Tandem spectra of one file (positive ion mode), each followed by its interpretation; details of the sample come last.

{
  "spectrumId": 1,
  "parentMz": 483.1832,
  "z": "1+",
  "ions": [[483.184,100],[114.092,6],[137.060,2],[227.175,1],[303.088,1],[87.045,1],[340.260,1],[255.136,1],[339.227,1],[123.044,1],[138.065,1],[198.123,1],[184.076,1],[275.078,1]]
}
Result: The ion is C21H32NaO11+. This scan alone may not settle the call. Retention 133 s.

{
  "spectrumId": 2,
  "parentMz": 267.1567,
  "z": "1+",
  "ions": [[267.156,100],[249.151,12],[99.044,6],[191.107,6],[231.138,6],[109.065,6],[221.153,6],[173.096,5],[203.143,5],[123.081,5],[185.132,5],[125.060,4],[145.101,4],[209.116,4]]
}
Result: Best ion formula, uncertain: C13H24NaO4+. This spectrum alone may not be enough to confirm it. Confidence 0.67. Retention 133 s.
Annotated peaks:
  267.156 = precursor
  209.116 = C10H18NaO3+ (C3H6O lost)
  145.101 = C11H13+
  125.060 = C7H9O2+
  123.081 = C8H11O+
  109.065 = C7H9O+
  99.044 = C5H7O2+

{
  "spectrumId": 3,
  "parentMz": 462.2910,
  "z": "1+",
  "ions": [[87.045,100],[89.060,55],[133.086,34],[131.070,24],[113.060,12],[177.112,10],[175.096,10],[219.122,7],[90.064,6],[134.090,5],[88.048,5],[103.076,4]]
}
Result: Likely formula C19H40O11 ([M+NH4]+, ion C19H44NO11+). Likely class: Organooxygen compounds. Confidence 0.74. Retention 134 s.
Annotated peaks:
  219.122 = C10H19O5+
  177.112 = C8H17O4+
  175.096 = C8H15O4+
  131.070 = C6H11O3+
  113.060 = C6H9O2+
  103.076 = C5H11O2+
  89.060 = C4H9O2+
  87.045 = C4H7O2+
Chance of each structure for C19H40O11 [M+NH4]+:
  COC(O)COCCOCCOCCOCCOCCOCCOCCOCCO: 0.18
  OCCOCCOCCOCCOCCOCCOCCOCCOCCOCO: 0.05
  something else: 0.77

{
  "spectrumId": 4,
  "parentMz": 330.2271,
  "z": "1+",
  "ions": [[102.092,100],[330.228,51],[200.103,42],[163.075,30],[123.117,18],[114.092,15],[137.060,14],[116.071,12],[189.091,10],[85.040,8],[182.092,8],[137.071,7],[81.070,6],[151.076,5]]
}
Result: Likely formula C17H31NO5 ([M+H]+, ion C17H32NO5+). Likely class: Fatty Acyls. This scan alone may not settle the call. Confidence 0.83. Retention 135 s.
Annotated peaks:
  330.228 = precursor
  163.075 = C10H11O2+
  151.076 = C9H11O2+
  137.060 = C8H9O2+
  123.117 = C9H15+
  116.071 = C5H10NO2+
  114.092 = C6H12NO+
  102.092 = C5H12NO+
  81.070 = C6H9+
Chance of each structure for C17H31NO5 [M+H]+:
  CCOC(=O)CCC(=O)OC1CC(C)(C)N(CCO)C(C)(C)C1 (in silico): 0.16
  CCOC(=O)CCC(=O)OC(C)N1C(C)(C)CC(O)CC1(C)C: 0.03
  something else: 0.81

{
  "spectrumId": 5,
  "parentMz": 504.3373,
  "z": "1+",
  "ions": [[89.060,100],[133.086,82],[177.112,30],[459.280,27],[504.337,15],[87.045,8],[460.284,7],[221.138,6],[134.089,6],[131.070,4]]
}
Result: [M+NH4]+ of C22H46O11; best candidate, uncertain: CCOCCOCCOCCOCCOCCOCCOCCOCCOCCOCCO. Likely class: Organooxygen compounds. Confidence 0.64. Retention 136 s.
Annotated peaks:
  504.337 = precursor
  459.280 = C20H43O11+ (C2H7N lost)
  221.138 = C10H21O5+
  177.112 = C8H17O4+
  131.070 = C6H11O3+
  89.060 = C4H9O2+
  87.045 = C4H7O2+
Chance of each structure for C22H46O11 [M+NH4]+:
  CCOCCOCCOCCOCCOCCOCCOCCOCCOCCOCCO: 0.64
  OCCOCCOCCOCCOCCCCOCCOCCOCCOCCOCCO: 0.03
  something else: 0.33

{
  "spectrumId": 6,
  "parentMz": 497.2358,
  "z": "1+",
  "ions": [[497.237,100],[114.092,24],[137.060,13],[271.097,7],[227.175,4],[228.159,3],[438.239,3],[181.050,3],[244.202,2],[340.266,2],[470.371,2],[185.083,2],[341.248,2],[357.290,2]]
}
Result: Best ion formula, uncertain: C20H42KO11+. This ion alone may not settle the call. Retention 136 s.

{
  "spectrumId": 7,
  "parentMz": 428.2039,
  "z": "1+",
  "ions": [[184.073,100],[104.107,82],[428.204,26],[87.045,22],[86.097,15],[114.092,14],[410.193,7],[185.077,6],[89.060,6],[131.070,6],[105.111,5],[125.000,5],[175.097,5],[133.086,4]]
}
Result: Likely the lipid LPC 9:1;O2 (C17H34NO9P, [M+H]+). Confidence 0.75. Retention 137 s.
Annotated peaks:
  428.204 = precursor
  410.193 = C17H33NO8P+ (H2O lost)
  184.073 = C5H15NO4P+
  175.097 = C8H15O4+
  131.070 = C6H11O3+
  125.000 = C2H6O4P+
  114.092 = C6H12NO+
  104.107 = C5H14NO+
  89.060 = C4H9O2+
  87.045 = C4H7O2+
  86.097 = C5H12N+

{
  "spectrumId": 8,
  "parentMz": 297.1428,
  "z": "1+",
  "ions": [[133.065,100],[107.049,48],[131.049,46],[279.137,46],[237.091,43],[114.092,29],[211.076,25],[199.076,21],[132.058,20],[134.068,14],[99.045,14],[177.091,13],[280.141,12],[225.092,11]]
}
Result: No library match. No formula scored well. By mass alone: 114.092 C6H12NO+, 99.045 C5H7O2+. Retention 137 s.

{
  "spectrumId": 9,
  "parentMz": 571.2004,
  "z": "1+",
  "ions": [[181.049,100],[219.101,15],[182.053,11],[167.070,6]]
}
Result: Likely formula C26H34O14 ([M+H]+, ion C26H35O14+). Confidence 0.88. Retention 138 s.
Annotated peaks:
  219.101 = C13H15O3+
  181.049 = C9H9O4+
  167.070 = C9H11O3+

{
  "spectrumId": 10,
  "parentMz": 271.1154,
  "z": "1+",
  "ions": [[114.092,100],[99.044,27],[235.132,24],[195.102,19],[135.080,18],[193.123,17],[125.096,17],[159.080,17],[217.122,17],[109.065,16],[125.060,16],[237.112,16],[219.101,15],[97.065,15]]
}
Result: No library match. No formula scored well. By mass alone: 125.096 C8H13O+, 114.092 C6H12NO+, 109.065 C7H9O+, 99.044 C5H7O2+, 97.065 C6H9O+. Retention 139 s.

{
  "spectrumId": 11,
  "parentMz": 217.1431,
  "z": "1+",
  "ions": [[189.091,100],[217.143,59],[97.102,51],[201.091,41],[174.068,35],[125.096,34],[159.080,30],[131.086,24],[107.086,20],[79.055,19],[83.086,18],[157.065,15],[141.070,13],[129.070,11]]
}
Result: Likely formula C11H20O4 ([M+H]+, ion C11H21O4+). Much of the strong signal is not assigned to this ion. Retention 139 s.

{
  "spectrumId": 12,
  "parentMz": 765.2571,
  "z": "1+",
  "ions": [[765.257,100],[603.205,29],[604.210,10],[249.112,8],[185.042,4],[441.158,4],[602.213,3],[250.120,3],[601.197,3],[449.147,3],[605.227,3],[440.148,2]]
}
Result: [M+Na]+ of C34H46O18; probably Eleutheroside E, COc1cc(C2OCC3C(c4cc(OC)c(OC5OC(CO)C(O)C(O)C5O)c(OC)c4)OCC23)cc(OC)c1OC1OC(CO)C(O)C(O)C1O or a near isomer. Likely class: Lignan glycosides. Confidence 0.78. Retention 140 s.
Annotated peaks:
  765.257 = precursor
  603.205 = C28H36NaO13+
  441.158 = C15H30NaO13+
  250.120 = C14H18O4+•
  249.112 = C14H17O4+
  185.042 = C6H10NaO5+
Chance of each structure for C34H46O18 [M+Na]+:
  Eleutheroside E, COc1cc(C2OCC3C(c4cc(OC)c(OC5OC(CO)C(O)C(O)C5O)c(OC)c4)OCC23)cc(OC)c1OC1OC(CO)C(O)C(O)C1O: 0.78
  something else: 0.22

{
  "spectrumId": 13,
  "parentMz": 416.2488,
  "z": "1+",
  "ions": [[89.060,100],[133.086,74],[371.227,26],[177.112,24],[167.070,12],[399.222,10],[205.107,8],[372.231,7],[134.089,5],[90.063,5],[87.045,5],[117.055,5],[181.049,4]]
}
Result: Likely formula C17H34O10 ([M+NH4]+, ion C17H38NO10+). Confidence 0.78. Retention 140 s.
Annotated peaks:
  399.222 = C17H35O10+ (NH3 lost)
  371.227 = C16H35O9+ (CH3NO lost)
  205.107 = C9H17O5+
  181.049 = C9H9O4+
  177.112 = C8H17O4+
  167.070 = C9H11O3+
  117.055 = C5H9O3+
  89.060 = C4H9O2+
  87.045 = C4H7O2+
Chance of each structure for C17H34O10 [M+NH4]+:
  O=C(O)CCOCCOCCOCCOCCOCCOCCOCCO: 0.17
  O=COCCOCCOCCOCCOCCOCCOCCOCCO (in silico): 0.08
  something else: 0.75

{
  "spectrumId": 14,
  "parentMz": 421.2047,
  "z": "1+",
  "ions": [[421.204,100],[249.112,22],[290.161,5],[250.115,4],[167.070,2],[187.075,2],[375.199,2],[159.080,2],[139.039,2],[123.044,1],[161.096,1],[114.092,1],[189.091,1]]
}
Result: Likely formula C17H34O10 ([M+Na]+, ion C17H34NaO10+). This ion alone may not settle the call. Confidence 0.72. Retention 140 s.
Annotated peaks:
  421.204 = precursor
  375.199 = C16H32NaO8+ (CH2O2 lost)
  249.112 = C14H17O4+
  189.091 = C12H13O2+
  187.075 = C12H11O2+
  167.070 = C9H11O3+
  161.096 = C11H13O+
  159.080 = C11H11O+
  139.039 = C7H7O3+
  123.044 = C7H7O2+

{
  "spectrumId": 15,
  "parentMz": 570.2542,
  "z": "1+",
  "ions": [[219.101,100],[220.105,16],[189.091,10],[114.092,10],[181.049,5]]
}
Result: Tentatively 5'-Methoxyisolariciresinol 3alpha-O-beta-glucopyranoside, COc1cc2c(cc1O)C(c1cc(OC)c(O)c(OC)c1)C(COC1OC(CO)C(O)C(O)C1O)C(CO)C2 or a related isomer (C27H36O12, [M+NH4]+). Likely class: Lignan glycosides. Confidence 0.53. Retention 142 s.
Annotated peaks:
  219.101 = C13H15O3+
  189.091 = C12H13O2+
  181.049 = C9H9O4+
Chance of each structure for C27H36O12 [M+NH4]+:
  5'-Methoxyisolariciresinol 3alpha-O-beta-glucopyranoside, COc1cc2c(cc1O)C(c1cc(OC)c(O)c(OC)c1)C(COC1OC(CO)C(O)C(O)C1O)C(CO)C2: 0.17
  Lyoniside, COc1cc(C2c3c(cc(OC)c(O)c3OC)CC(CO)C2COC2OCC(O)C(O)C2O)cc(OC)c1O: 0.13
  something else: 0.70

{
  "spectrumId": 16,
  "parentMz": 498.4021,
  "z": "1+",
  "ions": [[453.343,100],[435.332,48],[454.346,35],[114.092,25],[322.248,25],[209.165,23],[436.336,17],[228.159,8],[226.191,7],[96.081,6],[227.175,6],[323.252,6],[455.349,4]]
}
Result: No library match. No formula scored well. By mass alone: 114.092 C6H12NO+, 96.081 C6H10N+. Retention 143 s.

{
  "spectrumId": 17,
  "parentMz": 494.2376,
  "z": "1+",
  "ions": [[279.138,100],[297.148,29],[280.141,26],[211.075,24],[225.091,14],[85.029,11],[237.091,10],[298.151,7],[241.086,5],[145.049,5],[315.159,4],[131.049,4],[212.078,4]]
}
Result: Likely formula C25H32O9 ([M+NH4]+, ion C25H36NO9+). Retention 143 s.

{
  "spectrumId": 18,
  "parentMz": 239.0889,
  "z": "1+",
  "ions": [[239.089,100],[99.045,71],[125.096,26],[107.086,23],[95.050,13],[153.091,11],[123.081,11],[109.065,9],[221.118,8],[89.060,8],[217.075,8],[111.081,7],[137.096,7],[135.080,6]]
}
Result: Likely formula C10H16O5 ([M+Na]+, ion C10H16NaO5+). Confidence 0.85. Retention 145 s.
Annotated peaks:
  239.089 = precursor
  153.091 = C9H13O2+ (CH3NaO3 lost)
  137.096 = C9H13O+
  125.096 = C8H13O+
  123.081 = C8H11O+
  111.081 = C7H11O+
  109.065 = C7H9O+
  107.086 = C8H11+
  99.045 = C5H7O2+
  95.050 = C6H7O+
  89.060 = C4H9O2+

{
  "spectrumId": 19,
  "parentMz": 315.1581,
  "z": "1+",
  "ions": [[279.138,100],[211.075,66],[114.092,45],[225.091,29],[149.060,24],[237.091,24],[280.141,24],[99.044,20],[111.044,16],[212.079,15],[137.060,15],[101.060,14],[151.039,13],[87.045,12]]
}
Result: Likely formula C19H22O4 ([M+H]+, ion C19H23O4+). Confidence 0.84. Retention 145 s.
Annotated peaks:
  279.138 = C19H19O2+ (2 H2O lost)
  237.091 = C16H13O2+ (C3H10O2 lost)
  225.091 = C15H13O2+ (C4H10O2 lost)
  211.075 = C14H11O2+
  151.039 = C8H7O3+
  149.060 = C9H9O2+
  137.060 = C8H9O2+
  111.044 = C6H7O2+
  101.060 = C5H9O2+
  99.044 = C5H7O2+
  87.045 = C4H7O2+
Chance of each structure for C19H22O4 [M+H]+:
  Oc1ccc2cc1-c1cc(ccc1O)CCC(O)CC(O)CC2: 0.20
  something else: 0.80

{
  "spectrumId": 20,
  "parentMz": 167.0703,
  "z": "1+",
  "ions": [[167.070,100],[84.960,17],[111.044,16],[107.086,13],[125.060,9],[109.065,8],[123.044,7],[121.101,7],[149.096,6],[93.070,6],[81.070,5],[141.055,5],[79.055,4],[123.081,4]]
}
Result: The ion is C9H11O3+. Confidence 1.00. Retention 145 s.
Annotated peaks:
  167.070 = precursor
  141.055 = C7H9O3+ (C2H2 lost)
  125.060 = C7H9O2+ (C2H2O lost)
  123.081 = C8H11O+ (CO2 lost)
  123.044 = C7H7O2+ (C2H4O lost)
  111.044 = C6H7O2+ (C3H4O lost)
  109.065 = C7H9O+ (C2H2O2 lost)
  93.070 = C7H9+ (C2H2O3 lost)
  81.070 = C6H9+ (C3H2O3 lost)
  79.055 = C6H7+ (C3H4O3 lost)
Chance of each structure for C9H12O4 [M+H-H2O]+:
  3,4,5-Trimethoxyphenol, COc1cc(O)cc(OC)c1OC: 0.06
  COc1cc(CO)cc(OC)c1O: 0.05
  something else: 0.89

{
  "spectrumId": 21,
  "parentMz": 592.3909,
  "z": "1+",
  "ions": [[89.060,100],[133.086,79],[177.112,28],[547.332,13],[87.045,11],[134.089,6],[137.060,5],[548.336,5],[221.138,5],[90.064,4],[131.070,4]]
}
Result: Likely formula C26H54O13 ([M+NH4]+, ion C26H58NO13+). Likely class: Organooxygen compounds. Confidence 0.77. Retention 146 s.
Annotated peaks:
  547.332 = C24H51O13+ (C2H7N lost)
  221.138 = C10H21O5+
  177.112 = C8H17O4+
  137.060 = C8H9O2+
  131.070 = C6H11O3+
  89.060 = C4H9O2+
  87.045 = C4H7O2+
Chance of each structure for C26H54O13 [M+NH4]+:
  CCOCCOCCOCCOCCOCCOCCOCCOCCOCCOCCOCCOCCO: 0.43
  OCCOCCOCCOCCOCCOCCCCOCCOCCOCCOCCOCCOCCO: 0.05
  something else: 0.52

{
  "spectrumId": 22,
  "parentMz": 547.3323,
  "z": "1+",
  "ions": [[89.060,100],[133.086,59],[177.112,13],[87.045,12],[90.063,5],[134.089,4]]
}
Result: Likely dodecaethylene glycol, OCCOCCOCCOCCOCCOCCOCCOCCOCCOCCOCCOCCO (C24H50O13, [M+H]+). Confidence 0.84. Retention 146 s.
Annotated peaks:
  177.112 = C8H17O4+
  89.060 = C4H9O2+
  87.045 = C4H7O2+
Chance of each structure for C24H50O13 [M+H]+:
  dodecaethylene glycol, OCCOCCOCCOCCOCCOCCOCCOCCOCCOCCOCCOCCO: 0.84
  something else: 0.16

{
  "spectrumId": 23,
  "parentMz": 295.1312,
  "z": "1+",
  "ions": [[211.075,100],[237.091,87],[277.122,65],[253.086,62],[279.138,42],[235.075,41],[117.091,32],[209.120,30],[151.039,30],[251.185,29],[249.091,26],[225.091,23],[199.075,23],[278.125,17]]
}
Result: Best ion formula, uncertain: C19H19O3+. Possibly formed in the source. Confidence 0.88. Retention 146 s.
Annotated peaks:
  277.122 = C19H17O2+ (H2O lost)
  253.086 = C16H13O3+ (C3H6 lost)
  249.091 = C17H13O2+ (C2H6O lost)
  237.091 = C16H13O2+ (C3H6O lost)
  235.075 = C16H11O2+ (C3H8O lost)
  225.091 = C15H13O2+ (C4H6O lost)
  211.075 = C14H11O2+ (C5H8O lost)
  199.075 = C13H11O2+ (C6H8O lost)
  151.039 = C8H7O3+

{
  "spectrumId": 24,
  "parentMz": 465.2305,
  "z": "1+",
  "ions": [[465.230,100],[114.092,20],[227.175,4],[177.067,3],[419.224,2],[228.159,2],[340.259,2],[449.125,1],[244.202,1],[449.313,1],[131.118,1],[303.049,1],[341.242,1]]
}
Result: The ion is C19H38NaO11+. This ion alone may not settle the call. Retention 147 s.

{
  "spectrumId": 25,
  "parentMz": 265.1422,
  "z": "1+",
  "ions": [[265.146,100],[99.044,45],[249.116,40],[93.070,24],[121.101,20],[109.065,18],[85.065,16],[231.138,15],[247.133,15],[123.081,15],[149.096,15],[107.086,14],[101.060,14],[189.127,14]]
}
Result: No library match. No formula scored well. Losses from the precursor: H2O to 247.133. By mass alone: 123.081 C8H11O+, 121.101 C9H13+, 109.065 C7H9O+, 107.086 C8H11+, 101.060 C5H9O2+, 99.044 C5H7O2+, 93.070 C7H9+, 85.065 C5H9O+. Retention 147 s.

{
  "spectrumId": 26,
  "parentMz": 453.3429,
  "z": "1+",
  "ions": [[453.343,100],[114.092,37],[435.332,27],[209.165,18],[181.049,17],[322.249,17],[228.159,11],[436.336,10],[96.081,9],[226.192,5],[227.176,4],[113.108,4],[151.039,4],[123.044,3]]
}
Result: Best ion formula, uncertain: C24H45N4O4+. Confidence 0.78. Retention 147 s.
Annotated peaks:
  453.343 = precursor
  435.332 = C24H43N4O3+ (H2O lost)
  322.249 = C18H32N3O2+
  228.159 = C12H22NO3+
  227.176 = C12H23N2O2+
  226.192 = C12H24N3O+
  209.165 = C12H21N2O+
  181.049 = C9H9O4+
  151.039 = C8H7O3+
  123.044 = C7H7O2+
  114.092 = C6H12NO+
  113.108 = C6H13N2+
  96.081 = C6H10N+

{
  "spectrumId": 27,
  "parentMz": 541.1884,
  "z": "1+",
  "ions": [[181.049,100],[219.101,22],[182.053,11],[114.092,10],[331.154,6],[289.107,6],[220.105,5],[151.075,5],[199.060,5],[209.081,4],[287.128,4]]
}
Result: Likely formula C23H34O13 ([M+Na]+, ion C23H34NaO13+). This scan alone may not settle the call. Confidence 0.87. Retention 149 s.
Annotated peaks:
  287.128 = C17H19O4+
  219.101 = C13H15O3+
  209.081 = C11H13O4+
  199.060 = C9H11O5+
  181.049 = C9H9O4+
  151.075 = C9H11O2+

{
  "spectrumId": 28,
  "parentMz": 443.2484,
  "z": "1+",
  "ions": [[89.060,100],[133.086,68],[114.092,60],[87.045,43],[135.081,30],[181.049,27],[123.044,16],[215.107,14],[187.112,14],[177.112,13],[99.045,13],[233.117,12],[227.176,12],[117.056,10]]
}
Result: Likely formula C19H38O11 ([M+H]+, ion C19H39O11+). Confidence 0.75. Retention 149 s.
Annotated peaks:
  233.117 = C14H17O3+
  215.107 = C14H15O2+
  187.112 = C13H15O+
  181.049 = C9H9O4+
  177.112 = C8H17O4+
  123.044 = C7H7O2+
  99.045 = C5H7O2+
  89.060 = C4H9O2+
  87.045 = C4H7O2+
Chance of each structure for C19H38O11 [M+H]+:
  O=C(O)CCOCCOCCOCCOCCOCCOCCOCCOCCO: 0.18
  COC(=O)COCCOCCOCCOCCOCCOCCOCCOCCO: 0.06
  something else: 0.76

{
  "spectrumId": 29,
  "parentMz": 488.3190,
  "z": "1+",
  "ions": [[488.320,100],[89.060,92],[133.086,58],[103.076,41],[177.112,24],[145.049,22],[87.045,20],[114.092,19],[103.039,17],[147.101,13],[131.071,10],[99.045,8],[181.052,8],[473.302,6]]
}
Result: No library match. No formula scored well. By mass alone: 131.071 C6H11O3+, 114.092 C6H12NO+, 103.076 C5H11O2+, 103.039 C4H7O3+, 89.060 C4H9O2+, 87.045 C4H7O2+. Often a marker: 89.060 (polyethylene glycol unit); isomers are possible. Retention 149 s.

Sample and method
Listed for the study as a whole: Homo sapiens, environmental samples
Mass spectrometer: Orbitrap (Q-Exactive)
Study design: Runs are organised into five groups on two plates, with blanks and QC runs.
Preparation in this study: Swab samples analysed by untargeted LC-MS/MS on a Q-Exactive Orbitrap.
Sample: material: swab
